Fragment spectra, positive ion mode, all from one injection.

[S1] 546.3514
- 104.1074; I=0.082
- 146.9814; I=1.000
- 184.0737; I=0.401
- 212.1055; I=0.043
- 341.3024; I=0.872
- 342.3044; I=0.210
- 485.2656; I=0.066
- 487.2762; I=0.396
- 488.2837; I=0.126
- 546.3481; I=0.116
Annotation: Likely the lipid LPC 18:0 (C26H54NO7P, [M+Na]+). Eluted at 379 s.
Peaks: 104.1074 = C5H14NO+; 341.3024 = C21H41O3+; 487.2762 = C23H45NaO7P+ (C3H9N lost); 546.3481 = precursor

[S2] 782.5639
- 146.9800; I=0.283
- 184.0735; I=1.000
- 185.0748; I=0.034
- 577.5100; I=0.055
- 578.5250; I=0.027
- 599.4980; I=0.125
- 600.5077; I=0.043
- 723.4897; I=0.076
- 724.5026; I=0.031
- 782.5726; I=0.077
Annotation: Ion formula probably C42H82NNaO8P+. Likely class: Glycerophospholipids. Eluted at 372 s.
Peaks: 723.4897 = C39H73NaO8P+ (C3H9N lost); 782.5726 = precursor

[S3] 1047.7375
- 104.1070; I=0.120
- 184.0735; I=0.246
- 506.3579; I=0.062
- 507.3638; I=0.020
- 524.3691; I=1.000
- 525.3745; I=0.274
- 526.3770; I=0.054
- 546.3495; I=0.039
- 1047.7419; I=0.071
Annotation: The ion is C52H109N2O14P2+. Some main peaks are unassigned, so the spectrum may be mixed. Eluted at 386 s.

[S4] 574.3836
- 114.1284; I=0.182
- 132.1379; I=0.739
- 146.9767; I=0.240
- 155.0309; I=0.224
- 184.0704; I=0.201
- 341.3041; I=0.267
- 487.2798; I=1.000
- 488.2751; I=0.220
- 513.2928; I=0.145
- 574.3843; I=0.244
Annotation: Ion formula probably C28H58NNaO7P+. Likely class: Glycerophospholipids. Eluted at 394 s.
Peaks: 114.1284 = C7H16N+; 132.1379 = C7H18NO+; 155.0309 = C5H8NaO4+; 341.3041 = C21H41O3+; 487.2798 = C23H45NaO7P+ (C5H13N lost); 488.2751 = C22H44NNaO7P+ (C6H14 lost); 574.3843 = precursor

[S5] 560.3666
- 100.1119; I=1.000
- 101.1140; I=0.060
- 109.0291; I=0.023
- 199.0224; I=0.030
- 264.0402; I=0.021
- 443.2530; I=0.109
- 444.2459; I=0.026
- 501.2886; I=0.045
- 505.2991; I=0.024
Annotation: C27H56NNaO7P+; most likely C27H56NO7P as [M+Na]+. No structure assigned. This ion alone may not settle the call. Eluted at 402 s.
Peaks: 100.1119 = C6H14N+; 443.2530 = C21H41NaO6P+

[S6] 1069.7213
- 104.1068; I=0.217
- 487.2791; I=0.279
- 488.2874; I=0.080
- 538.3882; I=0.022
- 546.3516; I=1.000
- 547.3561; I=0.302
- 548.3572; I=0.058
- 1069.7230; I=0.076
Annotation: The ion is C52H108N2NaO14P2+. Some main peaks are unassigned, so the spectrum may be mixed. Eluted at 386 s.

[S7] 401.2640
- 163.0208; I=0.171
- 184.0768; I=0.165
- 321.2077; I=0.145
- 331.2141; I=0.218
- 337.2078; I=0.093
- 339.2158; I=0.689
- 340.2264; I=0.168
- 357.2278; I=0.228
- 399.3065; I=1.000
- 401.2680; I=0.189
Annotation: Ion formula probably C23H38NaO4+. A better scan would help confirm this. Some main peaks are unassigned, so the spectrum may be mixed. Eluted at 414 s.

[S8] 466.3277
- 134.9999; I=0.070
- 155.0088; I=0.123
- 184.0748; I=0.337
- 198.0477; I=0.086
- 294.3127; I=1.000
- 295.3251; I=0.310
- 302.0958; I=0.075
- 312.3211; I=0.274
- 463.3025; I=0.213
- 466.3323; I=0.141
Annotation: Likely the lipid LPE O-18:1 (C23H48NO6P, [M+H]+). Eluted at 394 s.

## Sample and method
Source given for the study: animalia
Mass spectrometer: maXis
Preparation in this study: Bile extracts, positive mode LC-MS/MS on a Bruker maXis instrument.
Method: positive mode LC-MS/MS, maXis
Material: bile
Title: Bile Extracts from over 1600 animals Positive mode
